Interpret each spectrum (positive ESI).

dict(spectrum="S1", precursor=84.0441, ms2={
    56.0499: (34.72, "C3H6N+ (loss of CO)"),
    74.0964: 5.35,
    82.0657: 3.36,
    84.0447: (100.00, "C4H6NO+ precursor")
})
Likely formula C4H5NO ([M+H]+, ion C4H6NO+). The spectrum may be mixed. Retention time: 7.6 min. Energy setting: 53.

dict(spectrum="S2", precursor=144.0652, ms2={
    53.0391: (20.00, "C4H5+ (loss of C2H5NO3)"),
    56.0498: (13.96, "C3H6N+ (loss of C3H4O3)"),
    58.0654: (31.74, "C3H8N+ (loss of C3H2O3)"),
    62.9293: 34.08,
    69.0338: (21.28, "C4H5O+ (loss of C2H5NO2)"),
    70.0655: (22.38, "C4H8N+ (loss of C2H2O3)"),
    84.0808: 19.46,
    95.0493: 17.26,
    96.0448: (17.97, "C5H6NO+ (loss of CH4O2)"),
    98.0603: (35.11, "C5H8NO+ (loss of CH2O2)"),
    98.0967: 25.29,
    103.0546: 100.00,
    144.0665: (46.63, "C6H10NO3+ precursor")
})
Best ion formula, uncertain: C6H10NO3+. Retention time: 7.7 min. Energy setting: 53.

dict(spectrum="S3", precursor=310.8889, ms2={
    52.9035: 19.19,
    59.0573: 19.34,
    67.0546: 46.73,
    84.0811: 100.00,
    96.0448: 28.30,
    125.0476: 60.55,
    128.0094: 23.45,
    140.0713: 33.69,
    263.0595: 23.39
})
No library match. No formula scored well. Retention time: 7.7 min. Energy setting: 53.

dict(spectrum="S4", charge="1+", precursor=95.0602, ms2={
    54.0343: (100.00, "C3H4N+ (loss of C2H3N)"),
    55.0422: 2.88,
    65.3360: 1.57,
    88.2405: 1.68,
    95.0607: (6.30, "C5H7N2+ precursor")
})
Ion formula C5H7N2+; adduct and structure open. Retention time: 7.7 min. Energy setting: 53.

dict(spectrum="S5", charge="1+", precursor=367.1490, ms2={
    67.0546: (5.19, "C5H7+"),
    70.0290: (7.80, "C3H4NO+"),
    85.0288: (7.45, "C4H5O2+"),
    91.0544: (39.40, "C7H7+"),
    103.0545: (7.06, "C8H7+"),
    115.0545: (40.82, "C9H7+"),
    117.0576: (37.82, "C8H7N+•"),
    118.0654: (100.00, "C8H8N+"),
    128.0505: (4.82, "C9H6N+"),
    128.0625: 9.70,
    129.0701: (10.28, "C10H9+"),
    130.0656: (41.43, "C9H8N+"),
    132.0816: (22.64, "C9H10N+"),
    142.0660: (7.77, "C10H8N+"),
    143.0737: (25.24, "C10H9N+•"),
    144.0812: (22.46, "C10H10N+"),
    146.0606: (38.45, "C9H8NO+"),
    154.0655: (10.07, "C11H8N+"),
    156.0813: (12.29, "C11H10N+"),
    160.0762: (5.67, "C10H10NO+"),
    168.0814: (9.97, "C12H10N+ (loss of C5H13NO7)"),
    170.0608: (12.79, "C11H8NO+ (loss of C6H15NO6)"),
    188.0715: (21.62, "C11H10NO2+ (loss of C6H13NO5)"),
    230.0820: (5.25, "C13H12NO3+ (loss of C4H11NO4)"),
    247.1071: 7.16,
    265.0955: 4.90,
    349.1388: 9.78,
    367.1500: (24.01, "C17H23N2O7+ precursor")
})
[M+H]+ of C17H22N2O7; a weak lead is 1-beta-D-Glucopyranosyl-L-tryptophan, NC(Cc1cn(C2OC(CO)C(O)C(O)C2O)c2ccccc12)C(=O)O or something close to it. Retention time: 7.7 min. Energy setting: 53.
Structure candidates for C17H22N2O7 [M+H]+, most likely first: 1-beta-D-Glucopyranosyl-L-tryptophan, NC(Cc1cn(C2OC(CO)C(O)C(O)C2O)c2ccccc12)C(=O)O 0.19 | Tryptophan 2-C-mannoside, NC(Cc1c(C2OC(CO)C(O)C(O)C2O)[nH]c2ccccc12)C(=O)O 0.07 | NC(Cc1c[nH]c2ccccc12)C(=O)OC1C(O)OC(CO)C(O)C1O 0.03 | not listed 0.71

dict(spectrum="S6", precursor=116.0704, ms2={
    70.0654: (100.00, "C4H8N+ (loss of CH2O2)"),
    71.0130: (19.29, "C3H3O2+ (loss of C2H7N)"),
    79.0265: 3.08,
    88.0394: (19.15, "C3H6NO2+ (loss of C2H4)"),
    116.0711: (12.15, "C5H10NO2+ precursor")
})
Likely formula C5H9NO2 ([M+H]+, ion C5H10NO2+). Class: Carboxylic acids and derivatives. Retention time: 7.7 min. Energy setting: 53.
Structure candidates for C5H9NO2 [M+H]+, most likely first: Proline, O=C(O)C1CCCN1 0.41 | not listed 0.59

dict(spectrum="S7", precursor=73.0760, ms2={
    52.0952: 2.34,
    56.0500: (100.00, "C3H6N+ (loss of NH3)"),
    58.4662: 2.35,
    59.0970: 2.94,
    59.3138: 2.41,
    63.0578: 2.73,
    67.9606: 2.73,
    73.0763: (31.03, "C3H9N2+ precursor")
})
Ion formula C3H9N2+; adduct and structure open. Retention time: 7.7 min. Energy setting: 53.
Structure candidates for C3H8N2 [M+H]+, most likely first: 1-methylaziridin-2-amine, CN1CC1N 0.12 | Pyrazolidine, C1CNNC1 0.07 | imidazolidine, C1CNCN1 0.06 | not listed 0.75

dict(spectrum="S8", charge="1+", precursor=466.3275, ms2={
    53.0027: (1.25, "C3HO+"),
    55.0547: (12.62, "C4H7+"),
    56.0499: (10.02, "C3H6N+"),
    57.0338: (1.53, "C3H5O+"),
    57.0703: (4.74, "C4H9+"),
    58.0655: (3.85, "C3H8N+"),
    67.0545: (4.23, "C5H7+"),
    68.0499: (4.79, "C4H6N+"),
    69.0573: 1.31,
    69.0701: (5.04, "C5H9+"),
    70.0655: (3.06, "C4H8N+"),
    71.0859: (1.12, "C5H11+"),
    74.0605: (1.50, "C3H8NO+"),
    81.0705: (2.09, "C6H9+"),
    82.0653: (4.36, "C5H8N+"),
    83.0857: (2.93, "C6H11+"),
    84.0810: (14.55, "C5H10N+"),
    97.1015: (1.32, "C7H13+"),
    98.0968: (2.04, "C6H12N+"),
    98.9844: (17.97, "H4O4P+"),
    155.0108: (2.35, "C3H8O5P+"),
    198.9214: 1.36,
    294.3161: (19.15, "C20H40N+ (loss of C3H9O6P)"),
    312.3269: (6.34, "C20H42NO+ (loss of C3H7O5P)"),
    423.2850: 1.78,
    448.3202: (2.97, "C23H47NO5P+ (loss of H2O)"),
    466.3298: (100.00, "C23H49NO6P+ precursor")
})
Probably LPE O-18:1, C23H48NO6P, as [M+H]+. Retention time: 7.8 min. Energy setting: 53.

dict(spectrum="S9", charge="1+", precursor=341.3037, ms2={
    55.0547: (18.48, "C4H7+"),
    57.0340: (21.95, "C3H5O+"),
    57.0703: (55.96, "C4H9+"),
    67.0545: (12.66, "C5H7+"),
    69.0702: (5.72, "C5H9+"),
    71.0858: (17.48, "C5H11+"),
    79.9392: 4.17,
    81.0702: (8.02, "C6H9+"),
    83.0853: (5.47, "C6H11+"),
    85.1013: (3.89, "C6H13+"),
    91.9523: 4.67,
    95.0857: (7.89, "C7H11+"),
    109.1015: (4.38, "C8H13+"),
    257.1023: 3.90,
    341.3057: (100.00, "C21H41O3+ precursor")
})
Tentatively the lipid MG 18:0 (C21H42O4, [M+H-H2O]+). Retention time: 8.0 min. Energy setting: 53.

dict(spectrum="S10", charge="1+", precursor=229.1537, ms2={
    70.0654: (100.00, "C4H8N+ (loss of C7H13NO3)"),
    84.0813: (4.12, "C5H10N+ (loss of C6H11NO3)"),
    91.9485: 1.22,
    91.9533: 1.53,
    219.7927: 1.00,
    229.1553: (8.58, "C11H21N2O3+ precursor")
})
Best ion formula, uncertain: C11H21N2O3+. Class: Carboxylic acids and derivatives. Retention time: 8.0 min. Energy setting: 53.

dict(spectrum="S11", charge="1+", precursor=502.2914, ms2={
    53.0390: (9.28, "C4H5+"),
    55.0183: (15.42, "C3H3O+"),
    55.0546: (33.25, "C4H7+"),
    55.9215: 16.66,
    57.0339: (9.02, "C3H5O+"),
    62.0605: (31.25, "C2H8NO+"),
    65.0389: (18.35, "C5H5+"),
    67.0545: (63.82, "C5H7+"),
    68.0578: 15.16,
    79.0544: (62.79, "C6H7+"),
    80.0576: 11.68,
    81.0702: (19.45, "C6H9+"),
    82.0734: 11.16,
    91.0545: (100.00, "C7H7+"),
    91.9479: 9.72,
    91.9529: 12.76,
    92.0580: 24.90,
    93.0701: (13.83, "C7H9+"),
    94.0735: 11.86,
    95.0494: (31.98, "C6H7O+"),
    95.0858: (11.77, "C7H11+"),
    96.0531: 14.66,
    98.9845: 64.31,
    105.0704: (24.32, "C8H9+"),
    119.0856: (13.34, "C9H11+"),
    328.8966: 9.18,
    362.2771: 27.08,
    485.2869: 68.90
})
Best ion formula, uncertain: C23H46NNaO7P+. This ion alone may not settle the call. Retention time: 8.0 min. Energy setting: 53.

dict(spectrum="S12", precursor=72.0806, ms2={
    55.0547: (9.36, "C4H7+ (loss of NH3)"),
    56.0500: (1.06, "C3H6N+ (loss of CH4)"),
    57.0578: 4.89,
    72.0811: (100.00, "C4H10N+ precursor")
})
Likely formula C4H9N ([M+H]+, ion C4H10N+). Retention time: 8.0 min. Energy setting: 53.

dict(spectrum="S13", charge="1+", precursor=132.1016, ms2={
    55.0547: 1.26,
    56.0499: 1.04,
    57.0577: 1.83,
    69.0701: (7.59, "C5H9+ (loss of CH5NO2)"),
    84.0810: 2.96,
    86.0966: (100.00, "C5H12N+ (loss of CH2O2)"),
    132.1020: (3.31, "C6H14NO2+ precursor")
})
Likely Leucine, CC(C)CC(N)C(=O)O or a close isomer (C6H13NO2, [M+H]+). Class: Carboxylic acids and derivatives. Retention time: 8.2 min. Energy setting: 53.
Structure candidates for C6H13NO2 [M+H]+, most likely first: Leucine, CC(C)CC(N)C(=O)O 0.40 | not listed 0.60

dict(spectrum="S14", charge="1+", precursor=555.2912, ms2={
    53.0392: 2.05,
    55.0547: (7.14, "C4H7+"),
    57.0339: (10.52, "C3H5O+"),
    57.0703: (21.30, "C4H9+"),
    67.0545: (8.62, "C5H7+"),
    71.0858: (4.77, "C5H11+"),
    79.0545: 3.50,
    81.0337: (5.01, "C5H5O+"),
    81.0701: (7.26, "C6H9+"),
    85.1014: 2.68,
    91.9495: 3.85,
    94.0742: 1.91,
    95.0857: (6.29, "C7H11+"),
    98.9844: (100.00, "H4O4P+"),
    155.0109: (11.00, "C3H8O5P+"),
    313.2740: (14.79, "C19H37O3+"),
    393.2397: 2.62,
    537.2845: (9.45, "C25H46O10P+ (loss of H2O)"),
    555.2901: (13.12, "C25H48O11P+ precursor")
})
Best ion formula, uncertain: C25H48O11P+. This ion alone may not settle the call. Retention time: 8.2 min. Energy setting: 53.

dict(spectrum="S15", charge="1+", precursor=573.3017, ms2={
    53.0027: 2.18,
    53.0390: (6.04, "C4H5+"),
    55.0547: (10.54, "C4H7+"),
    56.9923: 1.33,
    57.0340: (11.56, "C3H5O+"),
    57.0704: (42.68, "C4H9+"),
    63.0127: 1.47,
    67.0546: (10.35, "C5H7+"),
    69.0703: 3.85,
    71.0859: (11.32, "C5H11+"),
    81.0338: (7.75, "C5H5O+"),
    81.0701: (7.14, "C6H9+"),
    83.0857: 2.00,
    85.1014: (5.05, "C6H13+"),
    91.9488: 4.11,
    95.0859: (9.53, "C7H11+"),
    98.9844: (100.00, "H4O4P+"),
    109.0290: 1.89,
    155.0109: (4.28, "C3H8O5P+"),
    191.1545: 1.75,
    228.9010: 1.89,
    257.8238: 1.87,
    260.7568: 1.81,
    313.2743: (30.96, "C19H37O3+"),
    315.8033: 1.86,
    494.7245: 1.96,
    537.2862: 11.43,
    555.2934: (30.30, "C25H48O11P+ (loss of H2O)")
})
Probably LPI 16:0, C25H49O12P, as [M+H]+. Retention time: 8.2 min. Energy setting: 53.

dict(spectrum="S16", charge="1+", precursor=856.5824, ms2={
    60.0812: (18.81, "C3H10N+"),
    70.0653: 2.17,
    71.0732: 58.54,
    79.0543: 2.34,
    86.0967: (80.71, "C5H12N+"),
    87.1005: 2.31,
    91.9504: 9.91,
    98.9845: 100.00,
    104.1073: (8.34, "C5H14NO+"),
    116.9951: 4.24,
    125.0002: 53.17,
    141.9302: 2.35,
    184.0736: 25.02,
    329.2760: 2.28,
    451.4748: 2.57,
    731.1940: 2.59,
    856.5854: (33.47, "C48H84NNaO8P+ precursor")
})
Probably PC 40:6, C48H84NO8P, as [M+Na]+. This ion alone may not settle the call. Retention time: 8.3 min. Energy setting: 53.

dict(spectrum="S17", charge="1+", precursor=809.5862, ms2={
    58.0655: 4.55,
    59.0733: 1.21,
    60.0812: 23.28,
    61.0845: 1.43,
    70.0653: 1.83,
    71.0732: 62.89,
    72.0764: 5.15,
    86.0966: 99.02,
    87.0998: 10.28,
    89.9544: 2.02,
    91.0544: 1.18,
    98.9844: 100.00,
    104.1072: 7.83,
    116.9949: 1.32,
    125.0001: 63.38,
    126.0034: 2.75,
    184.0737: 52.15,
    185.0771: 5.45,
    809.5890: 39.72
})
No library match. No formula scored well. Retention time: 8.3 min. Energy setting: 53.

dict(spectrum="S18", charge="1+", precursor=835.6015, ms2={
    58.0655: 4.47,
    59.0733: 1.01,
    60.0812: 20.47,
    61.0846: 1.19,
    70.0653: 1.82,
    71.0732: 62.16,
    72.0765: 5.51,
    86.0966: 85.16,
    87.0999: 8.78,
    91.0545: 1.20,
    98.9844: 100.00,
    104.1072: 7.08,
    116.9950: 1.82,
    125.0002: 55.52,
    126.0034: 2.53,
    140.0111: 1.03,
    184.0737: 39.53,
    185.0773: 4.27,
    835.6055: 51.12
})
Probably PC 40:6, C48H84NO8P, as [M+H]+. What was isolated is the M+1 isotope of that ion. Retention time: 8.3 min. Energy setting: 53.

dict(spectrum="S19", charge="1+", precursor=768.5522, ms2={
    56.0499: (12.55, "C3H6N+"),
    58.0655: (5.13, "C3H8N+"),
    59.0733: 1.37,
    60.0812: (23.82, "C3H10N+"),
    70.0652: 2.22,
    71.0732: 71.04,
    86.0967: (95.95, "C5H12N+"),
    91.0545: 1.05,
    91.9503: 1.61,
    98.9845: (100.00, "H4O4P+"),
    104.1073: (8.69, "C5H14NO+"),
    116.9952: 1.94,
    125.0002: (56.69, "C2H6O4P+"),
    140.0113: 1.48,
    184.0738: (45.53, "C5H15NO4P+")
})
Best ion formula, uncertain: C43H79NO8P+. Class: Glycerophospholipids. The spectrum may be mixed. Retention time: 8.4 min. Energy setting: 53.

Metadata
Source: Rattus norvegicus
MS platform: Thermo Q Exactive Orbitrap
This injection: material: serum; dose: 15 mg/kg/day; time: 3 weeks treatment; health: control (group housed); treatment: fluoxetine; chromatography: HILIC; SeQuant ZIC-HILIC (150 x 2.1mm,5um)
Dataset: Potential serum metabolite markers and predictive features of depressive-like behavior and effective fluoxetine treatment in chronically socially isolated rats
